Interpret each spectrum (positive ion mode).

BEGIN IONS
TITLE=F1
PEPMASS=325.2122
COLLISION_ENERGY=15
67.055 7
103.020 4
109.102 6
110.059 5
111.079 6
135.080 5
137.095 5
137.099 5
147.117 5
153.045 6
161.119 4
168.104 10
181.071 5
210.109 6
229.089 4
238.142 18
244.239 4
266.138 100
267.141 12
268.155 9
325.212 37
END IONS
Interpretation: Neutral losses: C3H9N to 266.138. Small ions: 109.102 C8H13+, 67.055 C5H7+. Ranked ion formulas (unconfirmed): C17H29N2O4+ (score 0.34, explains 74%). Retention time: 1023 s.

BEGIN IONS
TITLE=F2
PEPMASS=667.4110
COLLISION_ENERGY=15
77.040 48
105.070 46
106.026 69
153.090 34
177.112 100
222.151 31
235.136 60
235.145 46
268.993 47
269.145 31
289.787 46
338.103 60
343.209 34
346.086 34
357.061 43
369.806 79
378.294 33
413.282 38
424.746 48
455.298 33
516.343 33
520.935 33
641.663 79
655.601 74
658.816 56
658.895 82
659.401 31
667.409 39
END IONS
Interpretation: Reads as multiply charged ion. This ion alone may not settle the call. (p = 0.90). Retention time: 1025 s.

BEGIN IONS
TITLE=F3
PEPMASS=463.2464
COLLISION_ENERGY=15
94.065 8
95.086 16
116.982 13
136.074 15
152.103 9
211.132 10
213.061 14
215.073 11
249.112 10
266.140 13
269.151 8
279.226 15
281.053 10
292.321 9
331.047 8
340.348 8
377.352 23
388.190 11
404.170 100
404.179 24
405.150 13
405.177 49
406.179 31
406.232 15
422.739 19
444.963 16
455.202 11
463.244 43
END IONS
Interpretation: Neutral losses: C3H9N to 404.170. Small ions: 95.086 C7H11+, 94.065 C6H8N+. Retention time: 1024 s.

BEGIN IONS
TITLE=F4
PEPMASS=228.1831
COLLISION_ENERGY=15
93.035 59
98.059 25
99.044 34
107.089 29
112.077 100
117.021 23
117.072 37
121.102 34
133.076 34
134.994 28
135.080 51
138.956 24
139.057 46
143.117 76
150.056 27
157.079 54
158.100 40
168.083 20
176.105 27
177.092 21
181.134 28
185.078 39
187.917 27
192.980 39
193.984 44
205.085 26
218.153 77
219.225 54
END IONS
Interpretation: Not annotated. Retention time: 1022 s.

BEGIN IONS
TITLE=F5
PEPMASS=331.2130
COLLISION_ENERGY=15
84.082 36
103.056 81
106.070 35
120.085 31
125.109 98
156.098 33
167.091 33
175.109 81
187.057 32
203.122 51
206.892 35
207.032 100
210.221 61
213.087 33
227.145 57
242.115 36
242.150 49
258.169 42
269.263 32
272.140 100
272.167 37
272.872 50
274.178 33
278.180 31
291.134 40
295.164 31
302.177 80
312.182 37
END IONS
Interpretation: Neutral losses: C3H9N to 272.140. Small ions: 84.082 C5H10N+. Possible markers: 84.082 (lysine or pipecolate immonium). Retention time: 1022 s.

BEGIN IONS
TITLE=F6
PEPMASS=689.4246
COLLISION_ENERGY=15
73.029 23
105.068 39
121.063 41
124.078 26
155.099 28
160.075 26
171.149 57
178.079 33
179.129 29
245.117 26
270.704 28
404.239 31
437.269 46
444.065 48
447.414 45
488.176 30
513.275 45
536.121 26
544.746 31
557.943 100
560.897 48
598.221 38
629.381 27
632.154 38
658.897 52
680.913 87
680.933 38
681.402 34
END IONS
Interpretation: Reads as multiply charged ion. This ion alone may not settle the call. (p = 0.90). Retention time: 1024 s.

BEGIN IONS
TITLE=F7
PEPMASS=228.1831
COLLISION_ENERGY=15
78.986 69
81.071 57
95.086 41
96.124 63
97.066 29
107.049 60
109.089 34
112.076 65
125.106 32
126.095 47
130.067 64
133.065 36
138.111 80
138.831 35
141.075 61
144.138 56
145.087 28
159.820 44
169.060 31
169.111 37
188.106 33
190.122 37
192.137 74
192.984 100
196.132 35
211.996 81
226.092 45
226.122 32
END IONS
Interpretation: Neutral losses: C3H9N to 169.111. Retention time: 1023 s.

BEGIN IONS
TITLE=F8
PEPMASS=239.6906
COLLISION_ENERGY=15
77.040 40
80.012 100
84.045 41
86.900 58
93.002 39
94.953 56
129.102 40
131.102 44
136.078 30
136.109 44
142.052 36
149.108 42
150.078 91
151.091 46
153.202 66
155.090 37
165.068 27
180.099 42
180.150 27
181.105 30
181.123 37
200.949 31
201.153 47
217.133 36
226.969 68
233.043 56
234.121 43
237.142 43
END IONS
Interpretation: Not annotated. Retention time: 1025 s.

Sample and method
Acquired on: Waters SYNAPT G2-S
